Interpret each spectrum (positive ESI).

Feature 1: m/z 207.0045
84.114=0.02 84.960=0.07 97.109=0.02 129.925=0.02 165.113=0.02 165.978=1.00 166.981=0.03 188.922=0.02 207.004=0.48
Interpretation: Best ion formula, uncertain: C9H7N2S2+. Confidence 0.51. RT = 3.7 min.
Annotated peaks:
- 207.004 = C9H7N2S2+ precursor
- 165.978 = C7H4NS2+

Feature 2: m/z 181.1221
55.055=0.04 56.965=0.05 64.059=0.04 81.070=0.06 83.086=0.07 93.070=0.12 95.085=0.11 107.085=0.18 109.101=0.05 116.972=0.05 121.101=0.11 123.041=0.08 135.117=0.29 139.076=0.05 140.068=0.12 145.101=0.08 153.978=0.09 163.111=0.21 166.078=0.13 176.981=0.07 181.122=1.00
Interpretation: [M+H]+ of C11H16O2, probably Dihydroactinidiolide, CC1(C)CCCC2(C)OC(=O)C=C12. Class: Benzofurans. Confidence 0.78. RT = 4.3 min.
Annotated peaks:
- 181.122 = C11H17O2+ precursor
- 163.111 = C11H15O+
- 145.101 = C11H13+
- 139.076 = C8H11O2+
- 135.117 = C10H15+
- 121.101 = C9H13+
- 109.101 = C8H13+
- 107.085 = C8H11+
- 95.085 = C7H11+
- 93.070 = C7H9+
- 83.086 = C6H11+
- 81.070 = C6H9+
- 55.055 = C4H7+
Candidates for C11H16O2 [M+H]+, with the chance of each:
- Dihydroactinidiolide, CC1(C)CCCC2(C)OC(=O)C=C12, p=0.78
- not listed, p=0.22

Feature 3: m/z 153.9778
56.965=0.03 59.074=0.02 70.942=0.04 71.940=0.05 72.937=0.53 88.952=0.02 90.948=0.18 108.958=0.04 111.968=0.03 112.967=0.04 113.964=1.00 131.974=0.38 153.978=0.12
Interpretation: Reads as inorganic or metal-containing ion. Confidence 0.80. RT = 4.2 min

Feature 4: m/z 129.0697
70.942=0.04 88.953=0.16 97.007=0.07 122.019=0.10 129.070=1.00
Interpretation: Best ion formula, uncertain: C10H9+. RT = 4.0 min

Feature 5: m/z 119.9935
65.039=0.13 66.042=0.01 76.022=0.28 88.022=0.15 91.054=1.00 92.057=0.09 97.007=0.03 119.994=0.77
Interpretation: No annotation. RT = 3.6 min

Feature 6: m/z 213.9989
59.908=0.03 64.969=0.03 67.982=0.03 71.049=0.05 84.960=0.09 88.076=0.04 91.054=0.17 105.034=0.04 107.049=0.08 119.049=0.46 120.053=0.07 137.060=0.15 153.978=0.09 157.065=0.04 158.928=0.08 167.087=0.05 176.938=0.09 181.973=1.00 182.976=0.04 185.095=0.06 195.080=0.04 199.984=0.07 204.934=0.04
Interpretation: Likely formula C8H7NO2S2 ([M+H]+, ion C8H8NO2S2+). Confidence 0.87. RT = 4.2 min.
Annotated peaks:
- 199.984 = C7H6NO2S2+
- 181.973 = C7H4NOS2+
- 153.978 = C6H4NS2+
- 119.049 = C8H7O+
- 107.049 = C7H7O+
- 105.034 = C7H5O+
- 91.054 = C7H7+
Candidates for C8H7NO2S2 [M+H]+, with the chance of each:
- methyl 2-isothiocyanato-5-methylthiophene-3-carboxylate, COC(=O)c1cc(C)sc1N=C=S, p=0.11
- not listed, p=0.89

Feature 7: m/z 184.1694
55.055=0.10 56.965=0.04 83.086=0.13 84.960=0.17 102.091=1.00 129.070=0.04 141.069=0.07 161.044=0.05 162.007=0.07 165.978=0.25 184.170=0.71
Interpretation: Best ion formula, uncertain: C11H22NO+. The call may need more than this one scan. Confidence 0.67. RT = 4.4 min.
Annotated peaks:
- 184.170 = C11H22NO+ precursor
- 102.091 = C5H12NO+
- 83.086 = C6H11+
- 55.055 = C4H7+

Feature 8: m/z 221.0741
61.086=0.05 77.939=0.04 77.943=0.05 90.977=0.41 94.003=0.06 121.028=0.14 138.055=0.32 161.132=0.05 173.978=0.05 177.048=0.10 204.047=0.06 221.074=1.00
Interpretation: Mass differences fit NH3 to 204.047. RT = 3.9 min

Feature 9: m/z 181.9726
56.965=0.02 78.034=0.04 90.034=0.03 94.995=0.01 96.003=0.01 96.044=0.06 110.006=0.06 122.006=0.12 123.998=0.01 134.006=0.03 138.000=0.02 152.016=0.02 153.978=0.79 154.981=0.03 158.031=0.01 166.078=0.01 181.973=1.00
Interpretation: Likely formula C7H3NOS2 ([M+H]+, ion C7H4NOS2+). Confidence 0.78. RT = 4.2 min.
Annotated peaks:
- 181.973 = C7H4NOS2+ precursor
- 153.978 = C6H4NS2+
- 122.006 = C6H4NS+
- 110.006 = C5H4NS+
- 78.034 = C5H4N+

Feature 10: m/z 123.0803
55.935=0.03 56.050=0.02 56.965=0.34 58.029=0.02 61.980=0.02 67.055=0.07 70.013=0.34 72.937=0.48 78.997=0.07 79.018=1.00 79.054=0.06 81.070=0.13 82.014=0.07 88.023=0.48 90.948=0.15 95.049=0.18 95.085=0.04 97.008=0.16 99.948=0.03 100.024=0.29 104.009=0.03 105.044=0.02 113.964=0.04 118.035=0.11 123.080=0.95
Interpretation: Likely formula C8H10O ([M+H]+, ion C8H11O+). RT = 3.6 min

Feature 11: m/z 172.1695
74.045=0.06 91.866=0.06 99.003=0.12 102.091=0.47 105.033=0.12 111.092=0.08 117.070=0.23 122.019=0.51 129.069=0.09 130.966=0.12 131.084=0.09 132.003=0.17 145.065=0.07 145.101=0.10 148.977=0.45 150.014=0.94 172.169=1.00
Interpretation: Likely formula C10H21NO ([M+H]+, ion C10H22NO+). Some main peaks are unassigned, so the spectrum may be mixed. RT = 4.5 min

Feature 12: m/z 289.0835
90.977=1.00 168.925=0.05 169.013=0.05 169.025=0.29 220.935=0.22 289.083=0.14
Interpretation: Best ion formula, uncertain: C17H14NaO3+. Some main peaks are unassigned, so the spectrum may be mixed. RT = 4.4 min

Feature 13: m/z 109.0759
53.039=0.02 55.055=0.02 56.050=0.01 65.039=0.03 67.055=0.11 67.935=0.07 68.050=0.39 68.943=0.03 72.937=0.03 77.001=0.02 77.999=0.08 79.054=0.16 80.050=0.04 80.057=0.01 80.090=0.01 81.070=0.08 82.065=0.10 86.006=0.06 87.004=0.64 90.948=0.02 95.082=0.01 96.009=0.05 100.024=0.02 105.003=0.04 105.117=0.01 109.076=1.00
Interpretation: Ion formula C6H9N2+; adduct and structure open. RT = 3.9 min

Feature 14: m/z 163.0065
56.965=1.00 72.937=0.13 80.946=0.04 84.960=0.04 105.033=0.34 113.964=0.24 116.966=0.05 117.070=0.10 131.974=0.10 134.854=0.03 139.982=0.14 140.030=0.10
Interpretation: Reads as inorganic or metal-containing ion. Confidence 0.80. RT = 4.2 min

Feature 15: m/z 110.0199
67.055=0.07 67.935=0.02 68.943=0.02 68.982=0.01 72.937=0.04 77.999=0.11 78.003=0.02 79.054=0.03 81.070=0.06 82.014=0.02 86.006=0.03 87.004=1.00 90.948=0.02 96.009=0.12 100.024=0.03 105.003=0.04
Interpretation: Unassigned. RT = 4.3 min

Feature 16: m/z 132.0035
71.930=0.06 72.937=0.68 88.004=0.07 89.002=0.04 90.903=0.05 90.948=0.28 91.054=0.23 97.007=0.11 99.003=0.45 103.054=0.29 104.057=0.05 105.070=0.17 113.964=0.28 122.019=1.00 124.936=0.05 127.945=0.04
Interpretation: Unassigned. RT = 3.7 min

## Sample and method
Organism: Marinobacter
Acquired on: Q Exactive
Preparation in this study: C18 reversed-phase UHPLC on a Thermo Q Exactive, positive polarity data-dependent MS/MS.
Project: Bacterial inhibitory zone exp 20190118
Repository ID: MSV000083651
